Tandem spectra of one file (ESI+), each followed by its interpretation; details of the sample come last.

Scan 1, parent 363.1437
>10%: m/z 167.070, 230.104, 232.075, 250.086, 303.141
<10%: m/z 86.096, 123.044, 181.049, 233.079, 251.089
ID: Best ion formula, uncertain: C19H23O7+. This spectrum alone may not be enough to confirm it. Elutes at 0.8 min.

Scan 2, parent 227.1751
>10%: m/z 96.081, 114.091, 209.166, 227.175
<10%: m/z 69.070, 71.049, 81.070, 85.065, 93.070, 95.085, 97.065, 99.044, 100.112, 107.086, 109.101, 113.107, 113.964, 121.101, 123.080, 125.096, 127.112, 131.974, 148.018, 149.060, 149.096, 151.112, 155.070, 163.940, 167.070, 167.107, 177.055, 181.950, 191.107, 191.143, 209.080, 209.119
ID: The ion is C12H23N2O2+. Elutes at 0.8 min.
Peak assignments: 69.070 = C5H9+ | 71.049 = C4H7O+ | 81.070 = C6H9+ | 85.065 = C5H9O+ | 93.070 = C7H9+ | 95.085 = C7H11+ | 96.081 = C6H10N+ | 97.065 = C6H9O+ | 99.044 = C5H7O2+ | 100.112 = C6H14N+ | 107.086 = C8H11+ | 109.101 = C8H13+ | 113.107 = C6H13N2+ | 114.091 = C6H12NO+ | 121.101 = C9H13+ | 123.080 = C8H11O+ | 125.096 = C8H13O+ | 127.112 = C8H15O+ | 149.096 = C10H13O+ | 151.112 = C10H15O+ | 167.107 = C10H15O2+ | 227.175 = C12H23N2O2+ (precursor)

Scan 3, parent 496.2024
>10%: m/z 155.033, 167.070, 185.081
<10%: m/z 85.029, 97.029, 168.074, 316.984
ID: Likely COc1cc(OC2OC(COC3OCC(O)C(O)C3O)C(O)C(O)C2O)cc(OC)c1OC or a close isomer (C20H30O13, [M+NH4]+). Elutes at 0.7 min.
Peak assignments: 85.029 = C4H5O2+ | 97.029 = C5H5O2+ | 155.033 = C7H7O4+ | 167.070 = C9H11O3+ | 185.081 = C9H13O4+

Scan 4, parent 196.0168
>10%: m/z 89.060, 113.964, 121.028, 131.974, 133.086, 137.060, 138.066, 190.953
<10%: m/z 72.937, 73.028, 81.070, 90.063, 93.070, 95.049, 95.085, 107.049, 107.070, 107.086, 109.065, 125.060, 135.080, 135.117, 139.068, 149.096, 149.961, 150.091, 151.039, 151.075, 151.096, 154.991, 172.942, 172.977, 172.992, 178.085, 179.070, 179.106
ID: Probably not a sample metabolite as such: iron adduct ion, FeC6H10N3O+. Elutes at 0.7 min.

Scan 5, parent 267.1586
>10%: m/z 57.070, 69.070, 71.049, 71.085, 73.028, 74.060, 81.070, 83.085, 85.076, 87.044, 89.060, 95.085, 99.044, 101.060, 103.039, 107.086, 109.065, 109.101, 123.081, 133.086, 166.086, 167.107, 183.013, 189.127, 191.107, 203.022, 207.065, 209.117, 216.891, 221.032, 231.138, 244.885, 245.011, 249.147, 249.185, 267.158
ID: Likely formula C15H22O4 ([M+H]+, ion C15H23O4+). This scan alone may not settle the call. Elutes at 0.7 min.
Peak assignments: 57.070 = C4H9+ | 69.070 = C5H9+ | 71.049 = C4H7O+ | 71.085 = C5H11+ | 73.028 = C3H5O2+ | 81.070 = C6H9+ | 83.085 = C6H11+ | 87.044 = C4H7O2+ | 95.085 = C7H11+ | 99.044 = C5H7O2+ | 101.060 = C5H9O2+ | 103.039 = C4H7O3+ | 107.086 = C8H11+ | 109.065 = C7H9O+ | 109.101 = C8H13+ | 123.081 = C8H11O+ | 167.107 = C10H15O2+ | 189.127 = C13H17O+ | 191.107 = C12H15O2+ | 209.117 = C12H17O3+ | 231.138 = C15H19O2+ | 267.158 = C15H23O4+ (precursor)

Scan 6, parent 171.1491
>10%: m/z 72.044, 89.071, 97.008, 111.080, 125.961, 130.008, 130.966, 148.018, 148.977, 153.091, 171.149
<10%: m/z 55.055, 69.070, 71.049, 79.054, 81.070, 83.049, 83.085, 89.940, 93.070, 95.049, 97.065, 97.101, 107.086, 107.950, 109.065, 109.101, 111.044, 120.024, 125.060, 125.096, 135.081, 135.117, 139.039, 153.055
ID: Best ion formula, uncertain: C9H19N2O+. Elutes at 0.7 min.

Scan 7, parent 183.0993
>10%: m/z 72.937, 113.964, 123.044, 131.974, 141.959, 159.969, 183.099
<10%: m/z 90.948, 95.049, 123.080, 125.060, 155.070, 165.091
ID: Best ion formula, uncertain: C6H11N6O+. This scan alone may not settle the call. Some main peaks are unassigned, so the spectrum may be mixed. Elutes at 0.8 min.

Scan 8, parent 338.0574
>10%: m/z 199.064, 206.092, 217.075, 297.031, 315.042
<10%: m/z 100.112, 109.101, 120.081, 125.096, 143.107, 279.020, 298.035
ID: Low-mass fragments fit 125.096 C8H13O+, 120.081 C8H10N+, 100.112 C6H14N+. No confident formula. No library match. Elutes at 0.8 min.

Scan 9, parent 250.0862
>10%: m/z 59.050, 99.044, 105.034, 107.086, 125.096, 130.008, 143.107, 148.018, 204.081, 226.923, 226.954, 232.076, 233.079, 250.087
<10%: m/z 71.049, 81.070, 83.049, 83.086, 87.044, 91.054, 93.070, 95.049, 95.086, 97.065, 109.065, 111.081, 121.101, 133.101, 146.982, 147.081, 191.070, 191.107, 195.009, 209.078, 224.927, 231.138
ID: Best ion formula, uncertain: C16H12NO2+. This spectrum alone may not be enough to confirm it. Elutes at 0.9 min.
Peak assignments: 91.054 = C7H7+ | 95.049 = C6H7O+ | 105.034 = C7H5O+ | 204.081 = C15H10N+ | 232.076 = C16H10NO+ | 250.087 = C16H12NO2+ (precursor)

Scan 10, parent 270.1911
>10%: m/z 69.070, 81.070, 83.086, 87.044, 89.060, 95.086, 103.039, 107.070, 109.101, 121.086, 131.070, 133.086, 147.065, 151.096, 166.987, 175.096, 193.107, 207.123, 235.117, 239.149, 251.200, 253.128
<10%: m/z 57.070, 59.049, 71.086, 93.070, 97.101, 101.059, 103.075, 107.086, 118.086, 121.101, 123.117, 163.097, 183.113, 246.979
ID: Likely formula C11H24O6 ([M+NH4]+, ion C11H28NO6+). This scan alone may not settle the call. Elutes at 0.7 min.
Peak assignments: 57.070 = C4H9+ | 59.049 = C3H7O+ | 69.070 = C5H9+ | 71.086 = C5H11+ | 81.070 = C6H9+ | 83.086 = C6H11+ | 87.044 = C4H7O2+ | 89.060 = C4H9O2+ | 93.070 = C7H9+ | 95.086 = C7H11+ | 97.101 = C7H13+ | 101.059 = C5H9O2+ | 103.039 = C4H7O3+ | 103.075 = C5H11O2+ | 107.070 = C4H11O3+ | 107.086 = C8H11+ | 109.101 = C8H13+ | 121.086 = C5H13O3+ | 121.101 = C9H13+ | 123.117 = C9H15+ | 131.070 = C6H11O3+ | 133.086 = C6H13O3+ | 147.065 = C6H11O4+ | 151.096 = C6H15O4+ | 175.096 = C8H15O4+ | 193.107 = C8H17O5+ | 207.123 = C9H19O5+ | 239.149 = C10H23O6+

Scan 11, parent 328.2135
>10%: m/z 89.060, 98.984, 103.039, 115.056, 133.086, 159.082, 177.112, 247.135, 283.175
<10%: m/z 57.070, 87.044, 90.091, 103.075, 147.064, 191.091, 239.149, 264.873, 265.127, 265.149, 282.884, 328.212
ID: Low-mass fragments fit 133.086 C6H13O3+, 103.075 C5H11O2+, 103.039 C4H7O3+, 90.091 C4H12NO+, 89.060 C4H9O2+, 87.044 C4H7O2+. No confident formula. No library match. Elutes at 0.8 min.

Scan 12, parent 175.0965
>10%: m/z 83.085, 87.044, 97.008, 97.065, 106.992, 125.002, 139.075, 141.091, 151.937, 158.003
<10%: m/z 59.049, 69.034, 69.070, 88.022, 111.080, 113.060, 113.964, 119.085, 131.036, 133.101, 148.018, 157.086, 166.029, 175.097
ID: Likely formula C8H14O4 ([M+H]+, ion C8H15O4+). Some main peaks are unassigned, so the spectrum may be mixed. Elutes at 0.7 min.

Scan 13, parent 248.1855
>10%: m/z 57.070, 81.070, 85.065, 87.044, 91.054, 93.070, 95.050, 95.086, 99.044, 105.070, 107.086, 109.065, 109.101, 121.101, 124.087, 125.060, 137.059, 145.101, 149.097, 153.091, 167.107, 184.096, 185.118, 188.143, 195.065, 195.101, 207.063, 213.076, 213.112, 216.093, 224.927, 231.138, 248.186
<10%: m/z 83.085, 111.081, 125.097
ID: Best ion formula, uncertain: C12H26NO4+. This scan alone may not settle the call. Elutes at 0.8 min.

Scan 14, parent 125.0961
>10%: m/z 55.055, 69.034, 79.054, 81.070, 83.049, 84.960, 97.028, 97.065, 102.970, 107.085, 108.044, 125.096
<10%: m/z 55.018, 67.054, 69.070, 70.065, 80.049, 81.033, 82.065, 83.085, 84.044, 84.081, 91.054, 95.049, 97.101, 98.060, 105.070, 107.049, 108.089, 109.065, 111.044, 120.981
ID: Likely formula C8H12O ([M+H]+, ion C8H13O+). Elutes at 0.7 min.
Structure candidates for C8H12O [M+H]+, most likely first: 2-butylfuran, CCCCc1ccco1, p=0.14 | 3-Isopropyl-2-cyclopenten-1-one, CC(C)C1=CC(=O)CC1, p=0.09 | 2,3-Dimethyl-2-cyclohexen-1-one, CC1=C(C)C(=O)CCC1, p=0.09 | 4,4-dimethylcyclohex-2-en-1-one, CC1(C)C=CC(=O)CC1, p=0.03 | none of these, p=0.65
Peak assignments: 55.018 = C3H3O+ | 55.055 = C4H7+ | 67.054 = C5H7+ | 69.034 = C4H5O+ | 69.070 = C5H9+ | 79.054 = C6H7+ | 81.033 = C5H5O+ | 81.070 = C6H9+ | 83.049 = C5H7O+ | 83.085 = C6H11+ | 91.054 = C7H7+ | 95.049 = C6H7O+ | 97.065 = C6H9O+ | 97.101 = C7H13+ | 107.085 = C8H11+ | 109.065 = C7H9O+ | 125.096 = C8H13O+ (precursor)

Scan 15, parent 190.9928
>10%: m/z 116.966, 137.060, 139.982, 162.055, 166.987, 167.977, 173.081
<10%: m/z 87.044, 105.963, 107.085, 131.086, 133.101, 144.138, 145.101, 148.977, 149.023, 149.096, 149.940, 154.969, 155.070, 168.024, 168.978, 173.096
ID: Reads as inorganic or metal-containing ion. This scan alone may not settle the call. Elutes at 0.8 min.

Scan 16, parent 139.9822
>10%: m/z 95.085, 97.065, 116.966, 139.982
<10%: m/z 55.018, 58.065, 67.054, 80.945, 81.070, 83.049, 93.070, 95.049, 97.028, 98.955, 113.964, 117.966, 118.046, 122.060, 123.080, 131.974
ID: No confident formula. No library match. Elutes at 0.8 min.

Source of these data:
Source given for the study: built environment
MS platform: Q Exactive
Study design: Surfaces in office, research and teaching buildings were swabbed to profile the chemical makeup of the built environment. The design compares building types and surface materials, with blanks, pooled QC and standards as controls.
This injection: surface location: floor_lab; method: C18 positive ESI Q Exactive Plus; material: linoleum surface swab; extract: 50% ethanol; setting: research building
Study: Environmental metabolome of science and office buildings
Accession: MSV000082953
